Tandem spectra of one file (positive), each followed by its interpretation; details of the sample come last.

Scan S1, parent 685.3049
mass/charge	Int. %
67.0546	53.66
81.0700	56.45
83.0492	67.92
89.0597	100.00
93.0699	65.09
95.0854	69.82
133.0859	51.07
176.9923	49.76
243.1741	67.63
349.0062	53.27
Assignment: Fragments with one fitting formula: 95.0854 C7H11+, 93.0699 C7H9+, 89.0597 C4H9O2+, 83.0492 C5H7O+, 81.0700 C6H9+, 67.0546 C5H7+. Commonly read as 89.0597 (polyethylene glycol unit), though other structures fit. Eluted at 5.1 min.

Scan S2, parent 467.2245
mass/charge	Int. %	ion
105.0699	16.38	C8H9+
119.0856	17.55	C9H11+
131.0855	14.33	C10H11+
145.1012	18.24	C11H13+
147.1168	40.77	C11H15+
187.1483	14.32	C14H19+
287.1613	20.43	C16H24NaO3+
347.1831	46.41	C18H28NaO5+
407.2029	77.93	C20H32NaO7+
467.2227	100.00	C22H36NaO9+ (precursor)
Assignment: C22H36NaO9+; most likely C22H36O9 as [M+Na]+. No structure assigned. Eluted at 5.0 min.

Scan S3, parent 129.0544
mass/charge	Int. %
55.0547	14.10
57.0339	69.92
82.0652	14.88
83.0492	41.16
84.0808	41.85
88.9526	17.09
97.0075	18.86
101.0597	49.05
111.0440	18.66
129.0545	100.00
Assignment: Mass differences fit H2O to 111.0440, CO to 101.0597, CH2O2 to 83.0492, C2H2O3 to 55.0547. Fragments with one fitting formula: 111.0440 C6H7O2+, 101.0597 C5H9O2+, 83.0492 C5H7O+, 57.0339 C3H5O+, 55.0547 C4H7+. Eluted at 5.2 min.

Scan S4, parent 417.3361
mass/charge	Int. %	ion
81.0701	64.50	C6H9+
93.0700	55.81	C7H9+
145.1012	84.42	C11H13+
161.1325	63.96	C12H17+
163.1118	87.30	C11H15O+
221.1538	73.34	C14H21O2+
258.1520	100.00
259.1549	59.28
381.3158	91.41	C27H41O+
399.2847	83.84
Assignment: Composition C27H45O3+; not identified further. Eluted at 5.0 min.
Chance of each structure for C27H44O3 [M+H]+: Secalciferol, C=C1CCC(O)CC1=CC=C1CCCC2(C)C1CCC2C(C)CCC(O)C(C)(C)O (0.26); epoxy-7alpha-hydroxycholesterol, CC(CCC1OC1(C)C)C1CCC2C3C(O)C=C4CC(O)CCC4(C)C3CCC12C (0.08); C=C(C)C(=O)CCC(C)C1CCC2C3C(O)CC4CC(O)CCC4(C)C3CCC12C (0.06); Calcitriol, C=C1C(=CC=C2CCCC3(C)C2CCC3C(C)CCCC(C)(C)O)CC(O)CC1O (0.04); C=C(C)C(=O)CCC(C)C1CCC2C3CC(O)C4CC(O)CCC4(C)C3CCC12C (in silico) (0.03); something else (0.53)

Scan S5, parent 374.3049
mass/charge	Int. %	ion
81.0700	28.05	C6H9+
95.0855	29.00	C7H11+
100.0756	51.22	C5H10NO+
161.1325	31.05	C12H17+
175.1481	32.54	C13H19+
201.1635	31.71	C15H21+
321.2570	39.45	C24H33+
339.2683	66.16	C24H35O+
355.2631	55.91
356.2989	100.00
Assignment: Best ion formula, uncertain: C24H40NO2+. Eluted at 5.1 min.
Chance of each structure: CC(CCC(N)=O)C1CCC2C3CC=C4CC(O)CCC4(C)C3CCC12C as [M+H]+ (0.16); CC(CCC(N)=O)C1CCC2C3CC(O)C4CC(O)CCC4(C)C3CCC12C as [M+H-H2O]+ (in silico) (0.05); something else (0.79)

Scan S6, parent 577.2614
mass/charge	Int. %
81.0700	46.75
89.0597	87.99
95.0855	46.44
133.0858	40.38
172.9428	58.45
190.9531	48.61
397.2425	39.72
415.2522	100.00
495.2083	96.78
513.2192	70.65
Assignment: Fragments with one fitting formula: 95.0855 C7H11+, 89.0597 C4H9O2+, 81.0700 C6H9+. Commonly read as 89.0597 (polyethylene glycol unit), though other structures fit. Eluted at 5.1 min.

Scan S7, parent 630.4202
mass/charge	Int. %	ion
59.0495	70.17	C3H7O+
109.1012	17.18	C8H13+
127.1117	27.78	C8H15O+
131.0702	73.58	C6H11O3+
141.0181	43.16	C6H5O4+
255.2105	12.41	C19H27+
365.3203	34.69
383.3308	100.00
384.3346	13.29
401.3408	12.10	C27H45O2+
Assignment: Composition C33H60NO10+; not identified further. Another ion of the same compound would help confirm this. Eluted at 5.2 min.

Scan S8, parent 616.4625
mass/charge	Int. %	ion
57.0339	8.11	C3H5O+
59.0495	100.00	C3H7O+
99.0804	2.01
115.0753	5.24	C6H11O2+
117.0909	37.55	C6H13O2+
175.1328	13.20	C9H19O3+
233.1746	4.03	C12H25O4+
447.3467	2.02
Assignment: [M+NH4]+ of C30H62O11, probably PPG (10), CC(O)COC(C)COC(C)COC(C)COC(C)COC(C)COC(C)COC(C)COC(C)COC(C)CO. Eluted at 5.1 min.
Chance of each structure for C30H62O11 [M+NH4]+: PPG (10), CC(O)COC(C)COC(C)COC(C)COC(C)COC(C)COC(C)COC(C)COC(C)COC(C)CO (0.81); CC(O)COC(C)COC(C)COC(C)COC(C)COCC(C)OCC(C)OCC(C)OCC(C)OCC(C)O (0.06); something else (0.13)

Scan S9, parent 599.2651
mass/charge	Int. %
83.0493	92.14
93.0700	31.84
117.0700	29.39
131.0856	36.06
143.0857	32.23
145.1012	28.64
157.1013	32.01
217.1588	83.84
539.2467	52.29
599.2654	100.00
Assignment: Fragments with one fitting formula: 157.1013 C12H13+, 145.1012 C11H13+, 143.0857 C11H11+, 131.0856 C10H11+, 117.0700 C9H9+, 93.0700 C7H9+, 83.0493 C5H7O+. Formula candidates: C24H43N2O15+ (100% of fragment height). Eluted at 4.9 min.

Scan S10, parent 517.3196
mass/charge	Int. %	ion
81.0700	32.10	C6H9+
83.0492	52.05	C5H7O+
95.0855	37.67	C7H11+
107.0855	26.37	C8H11+
109.1011	26.03	C8H13+
147.1169	24.27	C11H15+
365.3205	33.13
383.3304	62.65
401.3413	37.18
463.2874	100.00	C27H43O4S+
Assignment: C27H49O7S+; most likely C27H48O7S as [M+H]+. No structure assigned. Class: Steroids and steroid derivatives. Eluted at 4.9 min.
Chance of each structure for C27H48O7S [M+H]+: CC(CCCC(C)C1CCC2C3C(O)CC4CC(O)CCC4(C)C3CC(O)C12C)COS(=O)(=O)O (in silico) (0.13); something else (0.87)

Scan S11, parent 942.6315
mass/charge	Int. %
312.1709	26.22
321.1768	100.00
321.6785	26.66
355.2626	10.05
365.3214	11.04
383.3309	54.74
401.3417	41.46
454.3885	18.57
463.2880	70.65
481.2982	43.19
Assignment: Not annotated. Eluted at 4.9 min.

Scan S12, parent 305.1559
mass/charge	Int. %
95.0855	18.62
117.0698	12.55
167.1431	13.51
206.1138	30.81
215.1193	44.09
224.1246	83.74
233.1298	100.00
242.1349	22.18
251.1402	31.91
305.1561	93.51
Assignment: Best ion formula, uncertain: C12H26NaO7+. Another ion of the same compound would help confirm this. Eluted at 5.0 min.

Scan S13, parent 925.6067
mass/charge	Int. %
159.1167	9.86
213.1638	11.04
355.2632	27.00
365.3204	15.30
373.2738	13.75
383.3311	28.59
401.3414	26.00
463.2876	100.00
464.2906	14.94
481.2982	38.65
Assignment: Fragments with one fitting formula: 159.1167 C12H15+. Eluted at 4.9 min.

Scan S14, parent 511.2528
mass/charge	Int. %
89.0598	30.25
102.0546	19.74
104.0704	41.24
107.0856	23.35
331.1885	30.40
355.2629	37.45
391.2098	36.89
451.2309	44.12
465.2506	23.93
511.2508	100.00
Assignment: Mass differences fit C2H4O2 to 451.2309, C6H12O6 to 331.1885. Fragments with one fitting formula: 107.0856 C8H11+, 104.0704 C4H10NO2+, 102.0546 C4H8NO2+, 89.0598 C4H9O2+. Commonly read as 89.0598 (polyethylene glycol unit), though other structures fit. Eluted at 4.9 min.

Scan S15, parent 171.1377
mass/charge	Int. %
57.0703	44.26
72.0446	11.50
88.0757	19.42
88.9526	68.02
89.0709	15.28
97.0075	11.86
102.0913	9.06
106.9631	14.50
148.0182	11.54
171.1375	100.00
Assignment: Composition C10H19O2+; not identified further. Eluted at 5.0 min.

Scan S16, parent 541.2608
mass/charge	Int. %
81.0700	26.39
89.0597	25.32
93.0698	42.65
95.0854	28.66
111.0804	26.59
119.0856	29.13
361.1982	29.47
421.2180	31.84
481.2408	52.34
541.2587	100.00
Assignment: Mass differences fit C2H4O2 to 481.2408, C6H12O6 to 361.1982. Fragments with one fitting formula: 119.0856 C9H11+, 111.0804 C7H11O+, 95.0854 C7H11+, 93.0698 C7H9+, 89.0597 C4H9O2+, 81.0700 C6H9+. Commonly read as 89.0597 (polyethylene glycol unit), though other structures fit. Formula candidates: C25H42NaO11+ (96% of fragment height). Eluted at 5.1 min.

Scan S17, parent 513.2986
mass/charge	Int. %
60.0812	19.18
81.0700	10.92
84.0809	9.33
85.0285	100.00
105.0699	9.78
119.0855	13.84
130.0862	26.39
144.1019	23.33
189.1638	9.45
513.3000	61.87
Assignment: Formula candidates: C26H45N2O6S+ (96% of fragment height). Under C26H45N2O6S+: fragments: 189.1638 C14H21+, 144.1019 C7H14NO2+, 130.0862 C6H12NO2+, 119.0855 C9H11+, 105.0699 C8H9+, 85.0285 C4H5O2+, 84.0809 C5H10N+, 81.0700 C6H9+, 60.0812 C3H10N+. Eluted at 5.0 min.

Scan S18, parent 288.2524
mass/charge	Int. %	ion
56.0499	3.57	C3H6N+
57.0703	6.00	C4H9+
74.0603	13.24	C3H8NO+
87.0441	15.97	C4H7O2+
88.0757	37.30	C4H10NO+
120.0655	7.33	C4H10NO3+
228.2321	13.10	C14H30NO+
242.2478	30.49	C15H32NO+
270.2417	3.94	C16H32NO2+
288.2527	100.00	C16H34NO3+ (precursor)
Assignment: C16H34NO3+; most likely C16H33NO3 as [M+H]+. No structure assigned. Class: Carboxylic acids and derivatives. Eluted at 5.1 min.
Chance of each structure for C16H33NO3 [M+H]+: 2-[dodecyl(2-hydroxyethyl)amino]acetic acid, CCCCCCCCCCCCN(CCO)CC(=O)O (0.25); something else (0.75)

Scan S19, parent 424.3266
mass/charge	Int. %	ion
57.0340	100.00	C3H5O+
59.0496	28.30	C3H7O+
81.0700	5.95	C6H9+
97.0649	3.04
99.0804	18.98	C6H11O+
101.0962	5.61	C6H13O+
115.0753	15.10	C6H11O2+
117.0910	7.72	C6H13O2+
157.1224	42.16	C9H17O2+
355.1998	3.38
Assignment: Tentatively C=CCOCC(C)OCC(C)OCC(C)OCC(C)OCC(C)OCC(C)O (C21H42O7, [M+NH4]+). Eluted at 5.1 min.
Chance of each structure for C21H42O7 [M+NH4]+: C=CCOCC(C)OCC(C)OCC(C)OCC(C)OCC(C)OCC(C)O (0.61); C=CCOC(C)COC(C)COC(C)COC(C)COC(C)COC(C)CO (in silico) (0.03); something else (0.36)

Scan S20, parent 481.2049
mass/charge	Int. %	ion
81.0700	15.19	C6H9+
95.0855	11.79	C7H11+
119.0854	13.11	C9H11+
159.1168	29.17	C12H15+
219.1383	16.38	C14H19O2+
241.1198	19.20	C14H18NaO2+
301.1414	18.16	C16H22NaO4+
361.1612	21.84	C18H26NaO6+
421.1804	32.28
481.2036	100.00	C22H34NaO10+ (precursor)
Assignment: C22H34NaO10+; most likely C22H34O10 as [M+Na]+. No structure assigned. Eluted at 5.1 min.

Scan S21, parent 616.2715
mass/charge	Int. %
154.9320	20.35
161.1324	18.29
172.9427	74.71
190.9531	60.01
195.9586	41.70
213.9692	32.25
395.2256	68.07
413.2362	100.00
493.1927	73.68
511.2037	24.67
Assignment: Fragments with one fitting formula: 161.1324 C12H17+. Eluted at 4.9 min.

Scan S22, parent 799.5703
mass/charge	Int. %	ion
145.1011	4.22	C11H13+
159.1168	5.32	C12H15+
213.1637	6.90	C16H21+
245.1534	5.69	C16H21O2+
319.2416	4.69	C24H31+
337.2521	6.63	C24H33O+
355.2633	100.00	C24H35O2+
356.2665	11.25
373.2737	35.45	C24H37O3+
374.2769	4.11
Assignment: Best ion formula, uncertain: C48H79O9+. Another ion of the same compound would help confirm this. Eluted at 4.9 min.

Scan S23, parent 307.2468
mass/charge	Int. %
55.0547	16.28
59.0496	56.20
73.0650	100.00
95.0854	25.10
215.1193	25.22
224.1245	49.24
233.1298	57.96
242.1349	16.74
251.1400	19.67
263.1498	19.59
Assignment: Best ion formula, uncertain: C16H35O5+. Eluted at 5.0 min.

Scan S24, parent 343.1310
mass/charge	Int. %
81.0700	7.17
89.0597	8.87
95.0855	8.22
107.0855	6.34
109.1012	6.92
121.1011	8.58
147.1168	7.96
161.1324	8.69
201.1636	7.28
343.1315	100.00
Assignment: Fragments with one fitting formula: 161.1324 C12H17+, 147.1168 C11H15+, 121.1011 C9H13+, 109.1012 C8H13+, 107.0855 C8H11+, 95.0855 C7H11+, 89.0597 C4H9O2+, 81.0700 C6H9+. Commonly read as 89.0597 (polyethylene glycol unit), though other structures fit. Formula candidates: C16H24O6P+ (87% of fragment height). Eluted at 5.2 min.

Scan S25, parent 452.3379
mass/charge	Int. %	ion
107.0859	19.53	C8H11+
119.0856	22.74	C9H11+
133.1012	49.05
333.1665	21.14
355.2633	100.00	C24H35O2+
356.2663	27.56
373.2740	30.37	C24H37O3+
393.1824	29.00
393.2340	24.57
447.3481	34.59
Assignment: Best ion formula, uncertain: C26H46NO5+. Eluted at 4.9 min.

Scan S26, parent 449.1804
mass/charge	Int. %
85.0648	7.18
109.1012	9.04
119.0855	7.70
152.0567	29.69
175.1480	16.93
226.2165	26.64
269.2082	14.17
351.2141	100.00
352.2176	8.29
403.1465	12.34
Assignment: Fragments with one fitting formula: 119.0855 C9H11+, 109.1012 C8H13+, 85.0648 C5H9O+. Eluted at 5.1 min.

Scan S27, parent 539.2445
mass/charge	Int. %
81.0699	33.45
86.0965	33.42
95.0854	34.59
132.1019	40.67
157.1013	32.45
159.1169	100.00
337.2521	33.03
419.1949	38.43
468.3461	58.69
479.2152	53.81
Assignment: Fragments with one fitting formula: 159.1169 C12H15+, 157.1013 C12H13+, 132.1019 C6H14NO2+, 95.0854 C7H11+, 86.0965 C5H12N+, 81.0699 C6H9+. Commonly read as 86.0965 (leucine or isoleucine immonium), though other structures fit. Eluted at 5.2 min.

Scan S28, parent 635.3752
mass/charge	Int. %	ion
81.0699	9.58	C6H9+
89.0596	28.74	C4H9O2+
100.0755	25.02
133.0859	13.90
171.1493	34.33
199.0212	11.38	C6H8NaO6+
316.2493	10.87
459.3444	100.00	C27H48NaO4+
460.3474	13.87
563.3755	15.76
Assignment: C33H56NaO10+; most likely C33H56O10 as [M+Na]+. No structure assigned. Eluted at 5.2 min.

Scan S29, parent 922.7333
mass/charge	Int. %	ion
79.0543	61.62	C6H7+
81.0336	100.00	C5H5O+
83.0492	50.59	C5H7O+
91.0541	44.14	C7H7+
93.0698	30.79	C7H9+
95.0491	44.92	C6H7O+
105.0699	41.80	C8H9+
107.0489	31.69	C7H7O+
131.0856	39.82	C10H11+
381.3144	44.29	C27H41O+
Assignment: Tentatively 5beta-cholestane-3alpha,7alpha,12alpha,24,26-pentol, CC(CO)C(O)CCC(C)C1CCC2C3C(O)CC4CC(O)CCC4(C)C3CC(O)C12C or a related isomer (C27H48O5, [2M+NH4]+). Another ion of the same compound would help confirm this. Eluted at 5.0 min.

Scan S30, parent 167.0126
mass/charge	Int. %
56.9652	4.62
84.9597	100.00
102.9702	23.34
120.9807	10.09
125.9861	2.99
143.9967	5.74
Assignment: Likely inorganic or metal-containing ion. Eluted at 5.0 min.

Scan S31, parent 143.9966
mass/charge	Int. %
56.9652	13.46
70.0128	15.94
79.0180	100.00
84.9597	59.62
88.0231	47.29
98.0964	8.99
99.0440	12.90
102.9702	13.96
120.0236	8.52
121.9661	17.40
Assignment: Fragments with one fitting formula: 79.0180 C5H3O+. Eluted at 5.1 min.

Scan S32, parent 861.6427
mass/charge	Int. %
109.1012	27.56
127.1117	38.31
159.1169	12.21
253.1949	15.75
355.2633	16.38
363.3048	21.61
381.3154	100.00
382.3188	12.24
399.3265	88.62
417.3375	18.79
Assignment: Fragments with one fitting formula: 159.1169 C12H15+, 127.1117 C8H15O+, 109.1012 C8H13+. Eluted at 4.9 min.

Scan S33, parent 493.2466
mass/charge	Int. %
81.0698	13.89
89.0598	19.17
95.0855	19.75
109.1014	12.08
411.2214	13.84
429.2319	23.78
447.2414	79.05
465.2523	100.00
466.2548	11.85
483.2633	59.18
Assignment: Mass differences fit CO to 465.2523, CH2O2 to 447.2414, CH2O2 + H2O to 429.2319. Fragments with one fitting formula: 109.1014 C8H13+, 95.0855 C7H11+, 89.0598 C4H9O2+, 81.0698 C6H9+. Commonly read as 89.0598 (polyethylene glycol unit), though other structures fit. Eluted at 5.0 min.

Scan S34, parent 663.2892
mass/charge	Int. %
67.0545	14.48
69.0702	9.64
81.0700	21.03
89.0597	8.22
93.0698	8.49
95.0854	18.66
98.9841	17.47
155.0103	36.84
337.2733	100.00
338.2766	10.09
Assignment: Fragments with one fitting formula: 95.0854 C7H11+, 93.0698 C7H9+, 89.0597 C4H9O2+, 81.0700 C6H9+, 69.0702 C5H9+, 67.0545 C5H7+. Eluted at 5.1 min.

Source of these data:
Organism: Homo sapiens
MS platform: Q Exactive
Study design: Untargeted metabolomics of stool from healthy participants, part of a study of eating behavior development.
Sample metadata: clinical group: healthy; extract: ethanol-water (9:1); material: stool; method: C18 RP-UHPLC, Q Exactive, positive mode
Title: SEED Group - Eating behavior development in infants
